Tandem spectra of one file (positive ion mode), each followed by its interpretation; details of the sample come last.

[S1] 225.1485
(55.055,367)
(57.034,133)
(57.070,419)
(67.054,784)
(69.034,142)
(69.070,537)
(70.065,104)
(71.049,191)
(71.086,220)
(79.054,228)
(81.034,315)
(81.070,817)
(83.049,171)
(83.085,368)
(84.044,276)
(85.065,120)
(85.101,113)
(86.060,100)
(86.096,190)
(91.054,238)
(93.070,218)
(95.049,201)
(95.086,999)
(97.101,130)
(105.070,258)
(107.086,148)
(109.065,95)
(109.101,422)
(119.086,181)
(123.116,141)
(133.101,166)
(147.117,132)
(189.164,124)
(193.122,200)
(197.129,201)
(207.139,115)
Losses from the precursor: H2O to 207.139, CH4O to 193.122. Small ions: 147.117 C11H15+, 133.101 C10H13+, 123.116 C9H15+, 119.086 C9H11+, 109.101 C8H13+, 109.065 C7H9O+, 107.086 C8H11+, 105.070 C8H9+, 97.101 C7H13+, 95.086 C7H11+, 95.049 C6H7O+, 93.070 C7H9+, 91.054 C7H7+, 86.096 C5H12N+, 85.101 C6H13+, 85.065 C5H9O+, 83.085 C6H11+, 83.049 C5H7O+, 81.070 C6H9+, 81.034 C5H5O+, 79.054 C6H7+, 71.086 C5H11+, 71.049 C4H7O+, 69.070 C5H9+, 69.034 C4H5O+, 67.054 C5H7+, 57.070 C4H9+, 57.034 C3H5O+, 55.055 C4H7+. Formula: undetermined. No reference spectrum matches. Retention time: 7 s.

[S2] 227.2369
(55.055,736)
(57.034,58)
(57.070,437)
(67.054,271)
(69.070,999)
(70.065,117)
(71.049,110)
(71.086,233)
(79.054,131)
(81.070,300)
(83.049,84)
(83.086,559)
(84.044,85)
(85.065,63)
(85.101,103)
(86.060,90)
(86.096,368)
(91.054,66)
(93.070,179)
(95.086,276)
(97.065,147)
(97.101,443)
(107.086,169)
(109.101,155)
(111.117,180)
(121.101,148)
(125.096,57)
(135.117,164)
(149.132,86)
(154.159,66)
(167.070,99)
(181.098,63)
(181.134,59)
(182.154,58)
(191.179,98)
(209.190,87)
Small ions: 154.159 C10H20N+, 111.117 C8H15+, 97.101 C7H13+, 85.101 C6H13+, 85.065 C5H9O+, 83.086 C6H11+, 71.086 C5H11+, 71.049 C4H7O+, 69.070 C5H9+, 57.070 C4H9+, 57.034 C3H5O+, 55.055 C4H7+. Formula: undetermined. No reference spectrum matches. Retention time: 8 s.

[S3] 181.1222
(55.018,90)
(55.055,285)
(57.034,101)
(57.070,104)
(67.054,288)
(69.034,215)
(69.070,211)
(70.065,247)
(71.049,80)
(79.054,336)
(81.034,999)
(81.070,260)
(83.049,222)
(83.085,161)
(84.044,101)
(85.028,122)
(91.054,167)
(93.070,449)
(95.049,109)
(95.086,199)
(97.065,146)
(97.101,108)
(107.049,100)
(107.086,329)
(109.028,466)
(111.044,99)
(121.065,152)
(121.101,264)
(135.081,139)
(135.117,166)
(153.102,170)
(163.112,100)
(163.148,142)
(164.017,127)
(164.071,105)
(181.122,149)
Losses from the precursor: CH2O2 to 135.117, C2H6O to 135.081, C2H4O2 to 121.101. Small ions: 163.112 C11H15O+, 153.102 C8H13N2O+, 135.117 C10H15+, 135.081 C9H11O+, 121.101 C9H13+, 121.065 C8H9O+, 111.044 C6H7O2+, 109.028 C6H5O2+, 107.086 C8H11+, 107.049 C7H7O+, 97.101 C7H13+, 97.065 C6H9O+, 95.086 C7H11+, 95.049 C6H7O+, 93.070 C7H9+, 91.054 C7H7+, 85.028 C4H5O2+, 83.085 C6H11+, 83.049 C5H7O+, 81.070 C6H9+, 81.034 C5H5O+, 79.054 C6H7+, 71.049 C4H7O+, 69.070 C5H9+, 69.034 C4H5O+, 67.054 C5H7+, 57.070 C4H9+, 57.034 C3H5O+, 55.055 C4H7+, 55.018 C3H3O+. Formula: undetermined. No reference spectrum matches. Retention time: 8 s.

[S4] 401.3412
(55.055,121) C4H7+
(57.070,112) C4H9+
(67.054,111) C5H7+
(69.070,128) C5H9+
(71.086,50) C5H11+
(79.054,121) C6H7+
(81.070,372) C6H9+
(83.085,135) C6H11+
(91.054,39) C7H7+
(93.070,135) C7H9+
(95.086,369) C7H11+
(97.065,42) C6H9O+
(97.101,80) C7H13+
(105.070,129) C8H9+
(107.085,136) C8H11+
(109.065,35) C7H9O+
(109.101,138) C8H13+
(119.085,93) C9H11+
(121.101,107) C9H13+
(131.085,101) C10H11+
(133.101,90) C10H13+
(135.116,44) C10H15+
(145.101,50) C11H13+
(147.117,50) C11H15+
(157.102,130) C12H13+
(159.117,104) C12H15+
(161.132,47) C12H17+
(163.111,37) C11H15O+
(171.117,49) C13H15+
(173.133,50) C13H17+
(175.112,93) C12H15O+
(177.127,34) C12H17O+
(189.127,39) C13H17O+
(365.321,104) C27H41+ (2 H2O lost)
(383.330,281) C27H43O+ (H2O lost)
(401.340,999) precursor
[M+H]+ of C27H44O2; a weak lead is 7-Oxocholesterol, CC(C)CCCC(C)C1CCC2C3C(=O)C=C4CC(O)CCC4(C)C3CCC12C or something close to it. Confidence 0.61. Retention time: 8 s.

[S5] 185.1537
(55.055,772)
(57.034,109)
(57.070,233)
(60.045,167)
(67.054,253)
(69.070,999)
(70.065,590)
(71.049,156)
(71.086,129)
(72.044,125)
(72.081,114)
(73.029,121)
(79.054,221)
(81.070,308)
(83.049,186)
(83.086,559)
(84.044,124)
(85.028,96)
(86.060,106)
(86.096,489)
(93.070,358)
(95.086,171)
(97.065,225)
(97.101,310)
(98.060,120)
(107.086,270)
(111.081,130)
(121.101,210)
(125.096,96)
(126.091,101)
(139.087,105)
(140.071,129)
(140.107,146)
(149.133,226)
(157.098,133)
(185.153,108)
Losses from the precursor: 2 H2O to 149.133. Small ions: 140.107 C8H14NO+, 126.091 C7H12NO+, 125.096 C8H13O+, 111.081 C7H11O+, 97.101 C7H13+, 97.065 C6H9O+, 95.086 C7H11+, 85.028 C4H5O2+, 83.086 C6H11+, 83.049 C5H7O+, 81.070 C6H9+, 73.029 C3H5O2+, 71.086 C5H11+, 71.049 C4H7O+, 69.070 C5H9+, 67.054 C5H7+, 57.070 C4H9+, 57.034 C3H5O+, 55.055 C4H7+. Formula: undetermined. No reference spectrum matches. Retention time: 8 s.

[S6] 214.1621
(55.055,274) C4H7+
(57.070,149) C4H9+
(61.011,999) C2H5S+
(62.990,137)
(67.054,109) C5H7+
(69.070,331) C5H9+
(70.065,306) C4H8N+
(70.073,120)
(71.085,114) C5H11+
(72.081,271) C4H10N+
(75.026,244) C3H7S+
(77.005,340)
(79.021,577)
(83.085,153) C6H11+
(84.044,103)
(84.081,131) C5H10N+
(84.089,62)
(86.096,62) C5H12N+
(88.076,116)
(93.036,190)
(95.016,300)
(95.085,112) C7H11+
(98.060,140)
(99.062,60)
(101.035,125)
(117.073,348) C6H13S+ (C6H11N lost)
(127.086,106)
(131.089,189) C7H15S+ (C5H9N lost)
(141.102,216)
(155.125,116)
(168.102,64)
(169.097,304)
(173.136,577) C10H21S+ (C2H3N lost)
(191.146,619)
(197.093,214)
(214.163,173) precursor
Ion formula probably C12H24NS+. The call may need more than this one scan. Confidence 0.67. Retention time: 9 s.

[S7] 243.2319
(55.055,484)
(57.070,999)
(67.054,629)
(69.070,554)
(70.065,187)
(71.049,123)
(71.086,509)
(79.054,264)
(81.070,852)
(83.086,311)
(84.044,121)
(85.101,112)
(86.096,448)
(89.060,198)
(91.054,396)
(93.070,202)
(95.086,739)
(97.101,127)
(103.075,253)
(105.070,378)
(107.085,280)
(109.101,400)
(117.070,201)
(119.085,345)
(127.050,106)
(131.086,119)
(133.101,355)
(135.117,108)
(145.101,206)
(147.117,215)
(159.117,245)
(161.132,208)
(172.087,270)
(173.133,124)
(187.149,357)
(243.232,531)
Small ions: 103.075 C5H11O2+, 97.101 C7H13+, 89.060 C4H9O2+, 85.101 C6H13+, 83.086 C6H11+, 71.086 C5H11+, 71.049 C4H7O+, 69.070 C5H9+, 57.070 C4H9+, 55.055 C4H7+. Formula: undetermined. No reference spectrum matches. Retention time: 9 s.

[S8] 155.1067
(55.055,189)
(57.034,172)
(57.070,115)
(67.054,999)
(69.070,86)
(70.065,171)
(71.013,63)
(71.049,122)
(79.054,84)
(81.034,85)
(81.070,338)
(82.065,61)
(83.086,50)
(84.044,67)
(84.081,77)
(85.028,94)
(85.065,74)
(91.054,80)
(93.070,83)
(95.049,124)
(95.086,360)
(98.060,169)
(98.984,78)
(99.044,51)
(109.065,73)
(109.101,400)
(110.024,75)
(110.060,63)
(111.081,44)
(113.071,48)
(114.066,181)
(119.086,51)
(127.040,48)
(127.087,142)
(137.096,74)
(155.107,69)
Losses from the precursor: CH2O2 to 109.101, C2H4O2 to 95.086. Small ions: 137.096 C9H13O+, 127.087 C6H11N2O+, 114.066 C4H8N3O+, 110.060 C6H8NO+, 109.101 C8H13+, 109.065 C7H9O+, 99.044 C5H7O2+, 98.060 C5H8NO+, 95.086 C7H11+, 95.049 C6H7O+, 93.070 C7H9+, 85.065 C5H9O+, 85.028 C4H5O2+, 84.081 C5H10N+, 84.044 C4H6NO+, 83.086 C6H11+, 82.065 C5H8N+, 81.070 C6H9+, 81.034 C5H5O+, 79.054 C6H7+, 71.049 C4H7O+, 71.013 C3H3O2+, 69.070 C5H9+, 67.054 C5H7+, 57.070 C4H9+, 57.034 C3H5O+, 55.055 C4H7+. Formula: undetermined. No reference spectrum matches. Retention time: 9 s.

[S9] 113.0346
(53.003,40) C3HO+ (CH4N2O lost)
(67.054,51)
(69.034,783)
(70.029,595) C3H4NO+ (HNCO lost)
(95.024,50) C4H3N2O+ (H2O lost)
(96.008,363) C4H2NO2+ (NH3 lost)
(113.035,999) precursor
Composition C4H5N2O2+; not identified further. Confidence 1.00. Retention time: 10 s.

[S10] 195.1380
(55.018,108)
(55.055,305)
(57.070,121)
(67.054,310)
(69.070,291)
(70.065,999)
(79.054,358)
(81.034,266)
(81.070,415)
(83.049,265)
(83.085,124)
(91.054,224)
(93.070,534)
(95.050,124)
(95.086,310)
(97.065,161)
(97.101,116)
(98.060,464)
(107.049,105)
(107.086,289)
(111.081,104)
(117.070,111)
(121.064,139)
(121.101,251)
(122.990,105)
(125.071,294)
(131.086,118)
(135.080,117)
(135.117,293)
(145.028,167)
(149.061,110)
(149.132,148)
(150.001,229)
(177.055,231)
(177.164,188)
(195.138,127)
Losses from the precursor: CH2O2 to 149.132, C2H4O2 to 135.117. Small ions: 149.132 C11H17+, 135.117 C10H15+, 135.080 C9H11O+, 125.071 C6H9N2O+, 121.101 C9H13+, 121.064 C8H9O+, 111.081 C7H11O+, 107.086 C8H11+, 107.049 C7H7O+, 97.101 C7H13+, 97.065 C6H9O+, 95.086 C7H11+, 95.050 C6H7O+, 93.070 C7H9+, 91.054 C7H7+, 83.085 C6H11+, 83.049 C5H7O+, 81.070 C6H9+, 81.034 C5H5O+, 79.054 C6H7+, 69.070 C5H9+, 67.054 C5H7+, 57.070 C4H9+, 55.055 C4H7+, 55.018 C3H3O+. Formula: undetermined. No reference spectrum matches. Retention time: 10 s.

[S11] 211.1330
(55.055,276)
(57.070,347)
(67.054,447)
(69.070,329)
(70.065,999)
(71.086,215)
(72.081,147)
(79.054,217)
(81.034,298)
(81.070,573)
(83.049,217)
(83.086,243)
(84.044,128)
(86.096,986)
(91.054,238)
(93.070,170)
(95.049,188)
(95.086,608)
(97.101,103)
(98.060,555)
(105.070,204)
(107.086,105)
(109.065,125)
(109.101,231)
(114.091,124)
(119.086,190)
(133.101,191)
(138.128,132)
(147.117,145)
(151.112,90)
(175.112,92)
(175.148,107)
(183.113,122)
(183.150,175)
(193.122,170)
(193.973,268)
Losses from the precursor: H2O to 193.122, CH2O2 + H2O to 147.117. Small ions: 151.112 C10H15O+, 147.117 C11H15+, 138.128 C9H16N+, 133.101 C10H13+, 119.086 C9H11+, 109.101 C8H13+, 109.065 C7H9O+, 107.086 C8H11+, 105.070 C8H9+, 97.101 C7H13+, 95.086 C7H11+, 95.049 C6H7O+, 93.070 C7H9+, 91.054 C7H7+, 86.096 C5H12N+, 83.086 C6H11+, 83.049 C5H7O+, 81.070 C6H9+, 81.034 C5H5O+, 79.054 C6H7+, 72.081 C4H10N+, 71.086 C5H11+, 69.070 C5H9+, 67.054 C5H7+, 57.070 C4H9+, 55.055 C4H7+. Formula: undetermined. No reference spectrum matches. Retention time: 10 s.

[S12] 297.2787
(55.055,576) C4H7+
(57.070,621) C4H9+
(67.054,424) C5H7+
(69.070,999) C5H9+
(71.086,362) C5H11+
(79.054,260) C6H7+
(81.070,694) C6H9+
(83.049,77) C5H7O+
(83.086,668) C6H11+
(85.101,187) C6H13+
(91.054,70) C7H7+
(93.070,478) C7H9+
(95.086,649) C7H11+
(97.065,275) C6H9O+
(97.101,494) C7H13+
(107.086,371) C8H11+
(109.101,335) C8H13+
(111.081,170) C7H11O+
(111.117,228) C8H15+
(121.101,471) C9H13+
(123.117,158) C9H15+
(125.096,134) C8H13O+
(135.117,464) C10H15+
(137.133,92) C10H17+
(139.112,112) C9H15O+
(149.133,311) C11H17+
(151.148,65) C11H19+
(153.128,74) C10H17O+
(163.148,209) C12H19+
(167.143,69) C11H19O+
(177.164,126)
(191.180,90)
(247.242,735) C18H31+ (CH6O2 lost)
(265.253,588) C18H33O+ (CH4O lost)
(279.233,122)
(297.281,110) precursor
Tentatively the lipid FA 18:1 methyl ester (C19H36O2, [M+H]+). Confidence 0.65. Retention time: 13 s.

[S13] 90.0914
(56.965,51)
(70.065,81)
(72.081,999) C4H10N+ (H2O lost)
(88.004,183)
(90.091,395) precursor
Likely Dimethylethanolamine, CN(C)CCO (C4H11NO, [M+H]+). Likely class: Organonitrogen compounds. Confidence 0.74. Retention time: 13 s.
Candidates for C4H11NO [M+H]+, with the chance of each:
  Dimethylethanolamine, CN(C)CCO, p=0.74
  1-(dimethylamino)ethanol, CC(O)N(C)C, p=0.04
  1-(methylamino)propan-2-ol, CNCC(C)O, p=0.03
  none of these, p=0.19

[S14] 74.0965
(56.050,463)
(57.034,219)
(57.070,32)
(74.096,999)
Ion formula probably C4H12N+. Retention time: 14 s.

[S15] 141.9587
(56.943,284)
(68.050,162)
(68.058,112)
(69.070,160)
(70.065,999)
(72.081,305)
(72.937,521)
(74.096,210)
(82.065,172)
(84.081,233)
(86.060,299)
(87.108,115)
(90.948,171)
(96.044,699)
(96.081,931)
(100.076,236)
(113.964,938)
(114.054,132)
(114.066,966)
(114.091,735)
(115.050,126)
Likely iron adduct ion: FeC3H4NO2+. This scan alone may not settle the call. Confidence 0.95. Retention time: 14 s.

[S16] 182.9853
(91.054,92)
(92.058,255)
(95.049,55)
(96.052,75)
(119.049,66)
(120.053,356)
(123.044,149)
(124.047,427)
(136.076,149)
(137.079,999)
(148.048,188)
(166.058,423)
Reads as inorganic or metal-containing ion. This scan alone may not settle the call. Confidence 0.78. Retention time: 15 s.

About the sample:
Organism or sample type: Mus musculus
Instrument: Q Exactive
Sample: method: C8 reverse phase, positive mode, Q Exactive ddMS2; setting: ileum; treatment: Trypanosoma cruzi infection; health: Chagas disease; material: small intestine tissue; time: 89 days post infection; distance from anus: 15 cm
Title: Mice GIMap Small-Intestine Positive
